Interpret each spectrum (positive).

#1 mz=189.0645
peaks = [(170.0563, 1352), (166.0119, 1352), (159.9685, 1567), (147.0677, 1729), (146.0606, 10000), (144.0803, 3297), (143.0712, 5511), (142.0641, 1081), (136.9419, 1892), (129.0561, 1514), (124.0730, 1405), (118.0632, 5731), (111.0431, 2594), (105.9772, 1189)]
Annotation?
Ion formula probably C10H9N2O2+. The call may need more than this one scan. RT = 107 s

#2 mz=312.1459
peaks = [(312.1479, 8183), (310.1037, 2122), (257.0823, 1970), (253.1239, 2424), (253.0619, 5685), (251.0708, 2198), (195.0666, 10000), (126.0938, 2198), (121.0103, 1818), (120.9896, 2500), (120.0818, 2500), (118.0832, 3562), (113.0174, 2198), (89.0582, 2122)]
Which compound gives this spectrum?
Ion formula probably C15H22NO6+. This scan alone may not settle the call. RT = 119 s

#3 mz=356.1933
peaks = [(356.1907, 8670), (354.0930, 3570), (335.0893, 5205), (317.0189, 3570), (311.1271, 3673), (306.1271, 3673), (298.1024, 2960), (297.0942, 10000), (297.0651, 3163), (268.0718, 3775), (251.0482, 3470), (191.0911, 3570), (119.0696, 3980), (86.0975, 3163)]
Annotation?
Fragments with one fitting formula: 119.0696 C5H11O3+. RT = 139 s

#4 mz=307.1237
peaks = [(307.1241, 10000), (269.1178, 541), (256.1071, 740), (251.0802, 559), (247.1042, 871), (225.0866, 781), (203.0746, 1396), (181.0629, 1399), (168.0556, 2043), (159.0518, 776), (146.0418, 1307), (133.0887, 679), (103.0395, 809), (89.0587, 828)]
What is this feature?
Fragments with one fitting formula: 103.0395 C4H7O3+, 89.0587 C4H9O2+. RT = 181 s

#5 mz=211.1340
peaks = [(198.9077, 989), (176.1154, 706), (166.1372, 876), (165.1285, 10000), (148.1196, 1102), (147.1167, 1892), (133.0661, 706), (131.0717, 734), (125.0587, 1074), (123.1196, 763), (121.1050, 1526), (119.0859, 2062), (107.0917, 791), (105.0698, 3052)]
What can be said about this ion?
Ion formula C12H19O3+; adduct and structure open. This scan alone may not settle the call. RT = 241 s

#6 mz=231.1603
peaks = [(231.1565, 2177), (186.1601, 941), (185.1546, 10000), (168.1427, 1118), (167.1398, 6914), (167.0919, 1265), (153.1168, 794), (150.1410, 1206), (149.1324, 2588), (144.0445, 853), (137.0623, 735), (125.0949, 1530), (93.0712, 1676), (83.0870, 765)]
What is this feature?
Ion formula C12H23O4+; adduct and structure open. This scan alone may not settle the call. RT = 251 s

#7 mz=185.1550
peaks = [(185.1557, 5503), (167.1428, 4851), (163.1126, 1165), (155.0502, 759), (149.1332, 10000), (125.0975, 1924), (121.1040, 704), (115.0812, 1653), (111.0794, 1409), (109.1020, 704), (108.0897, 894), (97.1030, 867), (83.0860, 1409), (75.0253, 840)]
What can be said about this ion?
Precursor loses 2 H2O to 149.1332. Fragments with one fitting formula: 83.0860 C6H11+. RT = 252 s

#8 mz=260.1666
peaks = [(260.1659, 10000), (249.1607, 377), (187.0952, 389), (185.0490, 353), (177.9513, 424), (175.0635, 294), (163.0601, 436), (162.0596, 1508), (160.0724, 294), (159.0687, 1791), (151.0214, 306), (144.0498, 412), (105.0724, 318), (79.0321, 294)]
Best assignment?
No confident match or formula. RT = 284 s

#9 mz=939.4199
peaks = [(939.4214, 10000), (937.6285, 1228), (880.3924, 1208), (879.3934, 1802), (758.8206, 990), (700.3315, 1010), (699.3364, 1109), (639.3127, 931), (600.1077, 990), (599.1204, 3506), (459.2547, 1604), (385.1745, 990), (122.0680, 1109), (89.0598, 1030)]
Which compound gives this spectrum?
Precursor loses C2H4O2 to 879.3934. Fragments with one fitting formula: 89.0598 C4H9O2+. RT = 362 s

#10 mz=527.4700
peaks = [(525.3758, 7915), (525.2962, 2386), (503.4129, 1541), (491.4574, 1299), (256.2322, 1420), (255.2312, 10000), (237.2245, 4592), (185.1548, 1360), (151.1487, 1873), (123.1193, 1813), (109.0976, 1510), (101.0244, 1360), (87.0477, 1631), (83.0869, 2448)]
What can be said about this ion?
Ion formula probably C32H63O5+. This scan alone may not settle the call. Much of the strong signal is not assigned to this ion. RT = 516 s

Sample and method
Organism or sample type: Homo sapiens
Acquired on: maXis impact HD
Method: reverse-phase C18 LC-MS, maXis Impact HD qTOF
Extract: 90% ethanol-water
Material: stool (fecal swab)
Study: American Gut Phase 1 - Metabolomics
